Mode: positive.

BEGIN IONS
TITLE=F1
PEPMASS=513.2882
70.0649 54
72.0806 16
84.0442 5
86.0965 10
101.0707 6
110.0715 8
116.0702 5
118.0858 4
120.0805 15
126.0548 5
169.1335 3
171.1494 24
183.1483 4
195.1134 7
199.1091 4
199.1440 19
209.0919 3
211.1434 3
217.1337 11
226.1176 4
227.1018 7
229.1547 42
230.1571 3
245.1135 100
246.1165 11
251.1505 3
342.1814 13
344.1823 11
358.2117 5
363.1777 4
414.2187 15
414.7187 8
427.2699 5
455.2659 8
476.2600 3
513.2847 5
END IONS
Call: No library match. Formula: undetermined. Fragments with one fitting formula: 171.1494 C9H19N2O+, 120.0805 C8H10N+, 110.0715 C5H8N3+, 101.0707 C4H9N2O+, 86.0965 C5H12N+, 84.0442 C4H6NO+, 72.0806 C4H10N+, 70.0649 C4H8N+. Elutes at 5.8 min.

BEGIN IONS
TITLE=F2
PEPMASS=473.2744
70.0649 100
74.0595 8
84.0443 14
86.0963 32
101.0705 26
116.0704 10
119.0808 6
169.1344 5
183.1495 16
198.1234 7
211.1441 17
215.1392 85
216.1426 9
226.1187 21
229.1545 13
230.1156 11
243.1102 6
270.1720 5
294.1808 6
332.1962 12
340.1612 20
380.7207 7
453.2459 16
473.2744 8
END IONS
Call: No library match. Formula: undetermined. Fragments with one fitting formula: 116.0704 C5H10NO2+, 101.0705 C4H9N2O+, 86.0963 C5H12N+, 84.0443 C4H6NO+, 74.0595 C3H8NO+, 70.0649 C4H8N+. Elutes at 5.7 min.

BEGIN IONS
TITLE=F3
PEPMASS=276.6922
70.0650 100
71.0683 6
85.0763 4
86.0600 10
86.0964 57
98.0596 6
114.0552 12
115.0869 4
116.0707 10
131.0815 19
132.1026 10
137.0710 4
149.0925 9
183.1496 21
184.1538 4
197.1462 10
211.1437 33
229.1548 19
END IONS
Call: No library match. Formula: undetermined. Fragments with one fitting formula: 70.0650 C4H8N+. Elutes at 5.8 min.

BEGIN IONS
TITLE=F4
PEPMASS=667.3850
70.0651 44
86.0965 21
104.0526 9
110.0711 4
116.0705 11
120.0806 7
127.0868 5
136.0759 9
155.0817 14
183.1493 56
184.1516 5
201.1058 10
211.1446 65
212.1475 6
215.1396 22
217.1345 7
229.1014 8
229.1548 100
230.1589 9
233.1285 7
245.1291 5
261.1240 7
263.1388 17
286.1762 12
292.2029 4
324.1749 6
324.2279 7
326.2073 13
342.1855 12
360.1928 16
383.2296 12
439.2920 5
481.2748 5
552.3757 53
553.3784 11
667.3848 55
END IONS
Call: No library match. Formula: undetermined. Fragments with one fitting formula: 155.0817 C7H11N2O2+, 136.0759 C8H10NO+, 127.0868 C6H11N2O+, 120.0806 C8H10N+, 116.0705 C5H10NO2+, 86.0965 C5H12N+, 70.0651 C4H8N+. Elutes at 5.9 min.

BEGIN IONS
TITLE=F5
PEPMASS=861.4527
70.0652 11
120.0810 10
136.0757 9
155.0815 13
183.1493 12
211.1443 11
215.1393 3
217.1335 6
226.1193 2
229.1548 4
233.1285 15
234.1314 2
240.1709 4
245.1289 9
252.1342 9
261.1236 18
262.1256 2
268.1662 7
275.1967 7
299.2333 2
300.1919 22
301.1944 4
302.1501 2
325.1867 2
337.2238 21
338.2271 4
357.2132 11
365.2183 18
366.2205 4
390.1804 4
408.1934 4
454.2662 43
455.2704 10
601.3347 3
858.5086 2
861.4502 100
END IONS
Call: Ion formula probably C44H61N8O10+. Elutes at 5.7 min.
Peak formulas, by exact mass: 70.0652 C4H8N+; 120.0810 C8H10N+; 136.0757 C8H10NO+; 155.0815 C7H11N2O2+; 183.1493 C10H19N2O+; 211.1443 C11H19N2O2+; 215.1393 C10H19N2O3+; 217.1335 C13H17N2O+; 226.1193 C10H16N3O3+; 229.1548 C11H21N2O3+; 233.1285 C13H17N2O2+; 240.1709 C12H22N3O2+; 245.1289 C14H17N2O2+; 252.1342 C12H18N3O3+; 261.1236 C14H17N2O3+; 268.1662 C13H22N3O3+; 299.2333 C16H31N2O3+; 302.1501 C16H20N3O3+; 325.1867 C15H25N4O4+; 337.2238 C17H29N4O3+; 390.1804 C23H24N3O3+; 408.1934 C24H22N7+; 454.2662 C21H36N5O6+; 861.4502 C44H61N8O10+ precursor

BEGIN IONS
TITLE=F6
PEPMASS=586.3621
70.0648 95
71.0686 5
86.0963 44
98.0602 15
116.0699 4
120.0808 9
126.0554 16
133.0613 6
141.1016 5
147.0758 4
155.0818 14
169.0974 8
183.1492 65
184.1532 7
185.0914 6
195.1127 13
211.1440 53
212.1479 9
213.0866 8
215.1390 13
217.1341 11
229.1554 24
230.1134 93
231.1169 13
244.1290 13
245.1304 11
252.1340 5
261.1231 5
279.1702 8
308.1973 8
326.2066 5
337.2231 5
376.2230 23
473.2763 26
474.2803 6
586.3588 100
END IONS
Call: [M+H]+ of C31H47N5O6; a weak lead is CC(C)CC(N)C(=O)NC(CC(C)C)C(=O)N1CCCC1C(=O)N1CCCC1C(=O)NC(Cc1ccccc1)C(=O)O or something close to it. Likely class: Polypeptides. Elutes at 5.9 min.
Peak formulas, by exact mass: 70.0648 C4H8N+; 86.0963 C5H12N+; 98.0602 C5H8NO+; 116.0699 C5H10NO2+; 120.0808 C8H10N+; 126.0554 C6H8NO2+; 133.0613 C4H9N2O3+; 141.1016 C7H13N2O+; 147.0758 C5H11N2O3+; 155.0818 C7H11N2O2+; 169.0974 C8H13N2O2+; 183.1492 C10H19N2O+; 185.0914 C8H13N2O3+; 195.1127 C10H15N2O2+; 211.1440 C11H19N2O2+; 213.0866 C9H13N2O4+; 215.1390 C10H19N2O3+; 217.1341 C13H17N2O+; 229.1554 C11H21N2O3+; 230.1134 C9H16N3O4+; 244.1290 C10H18N3O4+; 252.1340 C12H18N3O3+; 261.1231 C14H17N2O3+; 279.1702 C15H23N2O3+; 308.1973 C16H26N3O3+; 326.2066 C16H28N3O4+; 337.2231 C17H29N4O3+; 376.2230 C20H30N3O4+; 473.2763 C25H37N4O5+ (C6H11NO lost); 586.3588 C31H48N5O6+ precursor

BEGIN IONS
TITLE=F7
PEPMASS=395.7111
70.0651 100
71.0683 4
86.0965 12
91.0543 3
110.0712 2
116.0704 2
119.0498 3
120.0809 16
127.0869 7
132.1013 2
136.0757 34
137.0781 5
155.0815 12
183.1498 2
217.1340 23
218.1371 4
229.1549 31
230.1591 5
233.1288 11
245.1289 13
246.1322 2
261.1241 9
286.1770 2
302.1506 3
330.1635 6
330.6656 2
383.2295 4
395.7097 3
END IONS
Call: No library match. Formula: undetermined. Fragments with one fitting formula: 155.0815 C7H11N2O2+, 136.0757 C8H10NO+, 127.0869 C6H11N2O+, 120.0809 C8H10N+, 86.0965 C5H12N+, 70.0651 C4H8N+. Elutes at 5.8 min.

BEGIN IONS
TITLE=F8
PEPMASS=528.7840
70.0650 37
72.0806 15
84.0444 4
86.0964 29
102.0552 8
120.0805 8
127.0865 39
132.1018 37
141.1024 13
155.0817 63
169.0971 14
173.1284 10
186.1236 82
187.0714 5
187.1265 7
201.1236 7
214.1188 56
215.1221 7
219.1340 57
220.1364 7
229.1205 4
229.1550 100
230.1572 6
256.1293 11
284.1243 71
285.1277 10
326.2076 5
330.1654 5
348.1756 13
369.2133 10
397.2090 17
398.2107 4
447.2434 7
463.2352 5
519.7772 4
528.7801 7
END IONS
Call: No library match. Formula: undetermined. Fragments with one fitting formula: 173.1284 C8H17N2O2+, 169.0971 C8H13N2O2+, 155.0817 C7H11N2O2+, 141.1024 C7H13N2O+, 132.1018 C6H14NO2+, 127.0865 C6H11N2O+, 120.0805 C8H10N+, 102.0552 C4H8NO2+, 86.0964 C5H12N+, 72.0806 C4H10N+, 70.0650 C4H8N+. Elutes at 5.7 min.

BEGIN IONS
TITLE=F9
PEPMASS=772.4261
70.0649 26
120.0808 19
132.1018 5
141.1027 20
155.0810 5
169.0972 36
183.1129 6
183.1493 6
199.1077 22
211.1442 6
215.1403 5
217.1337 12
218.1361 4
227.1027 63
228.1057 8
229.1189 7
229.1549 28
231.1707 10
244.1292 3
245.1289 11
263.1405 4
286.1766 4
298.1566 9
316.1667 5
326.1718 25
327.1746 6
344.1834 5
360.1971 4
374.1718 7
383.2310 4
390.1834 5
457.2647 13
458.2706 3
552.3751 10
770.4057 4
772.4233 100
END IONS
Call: Ion formula probably C38H58N7O10+. Elutes at 5.9 min.
Peak formulas, by exact mass: 70.0649 C4H8N+; 120.0808 C8H10N+; 132.1018 C6H14NO2+; 141.1027 C7H13N2O+; 155.0810 C7H11N2O2+; 169.0972 C8H13N2O2+; 183.1129 C9H15N2O2+; 183.1493 C10H19N2O+; 199.1077 C9H15N2O3+; 211.1442 C11H19N2O2+; 217.1337 C13H17N2O+; 227.1027 C10H15N2O4+; 229.1549 C11H21N2O3+; 231.1707 C11H23N2O3+; 244.1292 C10H18N3O4+; 245.1289 C14H17N2O2+; 298.1566 C19H22O3+•; 344.1834 C16H22N7O2+; 360.1971 C12H30N3O9+; 457.2647 C21H37N4O7+; 772.4233 C38H58N7O10+ precursor

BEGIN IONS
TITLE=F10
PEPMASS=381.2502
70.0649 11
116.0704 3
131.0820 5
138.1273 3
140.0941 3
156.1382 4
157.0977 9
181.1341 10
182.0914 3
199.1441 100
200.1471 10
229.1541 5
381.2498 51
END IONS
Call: Ion formula probably C19H33N4O4+. Elutes at 6.0 min.
Peak formulas, by exact mass: 70.0649 C4H8N+; 131.0820 C5H11N2O2+; 157.0977 C7H13N2O2+; 181.1341 C10H17N2O+; 199.1441 C10H19N2O2+ (C9H14N2O2 lost); 229.1541 C11H21N2O3+ (C8H12N2O lost); 381.2498 C19H33N4O4+ precursor

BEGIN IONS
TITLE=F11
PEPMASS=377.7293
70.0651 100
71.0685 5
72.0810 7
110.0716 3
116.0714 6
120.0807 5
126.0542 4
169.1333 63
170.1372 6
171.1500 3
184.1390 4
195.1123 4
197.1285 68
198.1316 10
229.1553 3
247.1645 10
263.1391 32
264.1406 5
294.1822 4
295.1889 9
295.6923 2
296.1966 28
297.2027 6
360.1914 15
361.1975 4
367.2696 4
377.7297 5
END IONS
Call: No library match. Formula: undetermined. Fragments with one fitting formula: 169.1333 C9H17N2O+, 120.0807 C8H10N+, 72.0810 C4H10N+, 70.0651 C4H8N+. Elutes at 5.8 min.

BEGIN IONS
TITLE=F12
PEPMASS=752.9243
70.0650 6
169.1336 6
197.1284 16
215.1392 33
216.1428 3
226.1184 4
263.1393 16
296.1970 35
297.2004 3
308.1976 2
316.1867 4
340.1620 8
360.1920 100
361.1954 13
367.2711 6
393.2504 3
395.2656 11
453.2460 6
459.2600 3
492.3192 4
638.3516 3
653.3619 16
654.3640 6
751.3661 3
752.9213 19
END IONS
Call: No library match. Formula: undetermined. Fragments with one fitting formula: 169.1336 C9H17N2O+, 70.0650 C4H8N+. Elutes at 5.9 min.

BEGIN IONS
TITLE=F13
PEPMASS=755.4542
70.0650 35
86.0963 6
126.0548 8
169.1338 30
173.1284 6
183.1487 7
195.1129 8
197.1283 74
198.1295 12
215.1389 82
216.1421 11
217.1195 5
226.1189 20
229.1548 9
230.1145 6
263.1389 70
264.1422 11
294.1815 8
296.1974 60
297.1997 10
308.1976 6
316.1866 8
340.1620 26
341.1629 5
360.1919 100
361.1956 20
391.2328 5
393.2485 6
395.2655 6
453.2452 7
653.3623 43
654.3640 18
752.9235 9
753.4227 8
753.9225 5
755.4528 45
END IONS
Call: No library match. Formula: undetermined. Fragments with one fitting formula: 173.1284 C8H17N2O2+, 169.1338 C9H17N2O+, 126.0548 C6H8NO2+, 86.0963 C5H12N+, 70.0650 C4H8N+. Elutes at 6.0 min.

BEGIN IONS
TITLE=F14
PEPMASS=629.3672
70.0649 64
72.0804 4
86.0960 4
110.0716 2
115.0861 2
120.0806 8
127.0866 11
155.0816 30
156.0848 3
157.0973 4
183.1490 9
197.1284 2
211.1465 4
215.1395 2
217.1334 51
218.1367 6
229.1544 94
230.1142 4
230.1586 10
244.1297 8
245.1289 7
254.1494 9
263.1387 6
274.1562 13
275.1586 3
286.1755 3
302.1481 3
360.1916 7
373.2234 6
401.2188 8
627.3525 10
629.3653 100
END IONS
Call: [M+H]+ of C32H48N6O7; a weak lead is CCC(C)C(NC(=O)C(NC(=O)C1CCCN1C(=O)C(Cc1ccccc1)NC(=O)C1CCCN1C(=O)CN)C(C)C)C(=O)O or something close to it. Likely class: Polypeptides. Elutes at 5.7 min.
Peak formulas, by exact mass: 70.0649 C4H8N+; 72.0804 C4H10N+; 86.0960 C5H12N+; 120.0806 C8H10N+; 127.0866 C6H11N2O+; 155.0816 C7H11N2O2+; 157.0973 C7H13N2O2+; 183.1490 C10H19N2O+; 217.1334 C13H17N2O+; 229.1544 C11H21N2O3+; 230.1142 C9H16N3O4+; 244.1297 C10H18N3O4+; 245.1289 C14H17N2O2+; 254.1494 C12H20N3O3+; 263.1387 C14H19N2O3+; 274.1562 C17H22O3+•; 360.1916 C19H26N3O4+; 373.2234 C20H29N4O3+; 401.2188 C21H29N4O4+; 629.3653 C32H49N6O7+ precursor

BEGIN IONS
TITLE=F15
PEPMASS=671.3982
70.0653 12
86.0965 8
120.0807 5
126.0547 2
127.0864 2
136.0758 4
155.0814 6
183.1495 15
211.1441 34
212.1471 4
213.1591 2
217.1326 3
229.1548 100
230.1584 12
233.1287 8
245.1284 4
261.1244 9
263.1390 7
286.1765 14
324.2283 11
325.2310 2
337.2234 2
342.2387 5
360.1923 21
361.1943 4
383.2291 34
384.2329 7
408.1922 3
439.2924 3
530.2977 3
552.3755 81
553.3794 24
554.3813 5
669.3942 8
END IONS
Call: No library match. Ranked ion formulas (unconfirmed): C31H55N6O10+ (score 0.22, explains 89%). Fragments with one fitting formula: 155.0814 C7H11N2O2+, 120.0807 C8H10N+, 86.0965 C5H12N+, 70.0653 C4H8N+. Elutes at 5.9 min.

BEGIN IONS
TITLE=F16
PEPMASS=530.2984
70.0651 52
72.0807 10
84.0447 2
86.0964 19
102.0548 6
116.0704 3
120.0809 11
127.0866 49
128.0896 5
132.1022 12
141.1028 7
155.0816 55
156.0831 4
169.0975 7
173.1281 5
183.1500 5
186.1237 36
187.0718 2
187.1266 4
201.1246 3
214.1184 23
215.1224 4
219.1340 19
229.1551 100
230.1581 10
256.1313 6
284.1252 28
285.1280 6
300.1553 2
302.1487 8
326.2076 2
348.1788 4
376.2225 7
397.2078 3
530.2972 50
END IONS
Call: [M+H]+ of C27H39N5O6; a weak lead is CCC(C)C(NC(=O)C1CCCN1C(=O)C(Cc1ccccc1)NC(=O)C1CCCN1C(=O)CN)C(=O)O or something close to it. Likely class: Polypeptides. Elutes at 5.6 min.
Chance of each structure for C27H39N5O6 [M+H]+: CCC(C)C(NC(=O)C1CCCN1C(=O)C(Cc1ccccc1)NC(=O)C1CCCN1C(=O)CN)C(=O)O: 0.41; CC(C)CC(NC(=O)C1CCCN1C(=O)C(Cc1ccccc1)NC(=O)C1CCCN1C(=O)CN)C(=O)O: 0.18; not listed: 0.41
Peak formulas, by exact mass: 70.0651 C4H8N+; 72.0807 C4H10N+; 86.0964 C5H12N+; 102.0548 C4H8NO2+; 120.0809 C8H10N+; 127.0866 C6H11N2O+; 132.1022 C6H14NO2+; 141.1028 C7H13N2O+; 155.0816 C7H11N2O2+; 169.0975 C8H13N2O2+; 173.1281 C8H17N2O2+; 183.1500 C10H19N2O+; 186.1237 C8H16N3O2+; 214.1184 C9H16N3O3+; 219.1340 C9H19N2O4+; 229.1551 C11H21N2O3+; 284.1252 C14H20O6+•; 302.1487 C16H20N3O3+; 376.2225 C20H30N3O4+ (C7H10N2O2 lost); 530.2972 C27H40N5O6+ precursor

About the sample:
Sample origin: Burkholderia
Acquired on: impact
Medium: LB
Genotype: wild type
Extract: solid-phase extraction
Strain: Burkholderia cenocepacia K56-2
Data set: Burkholderia trimethoprim LB
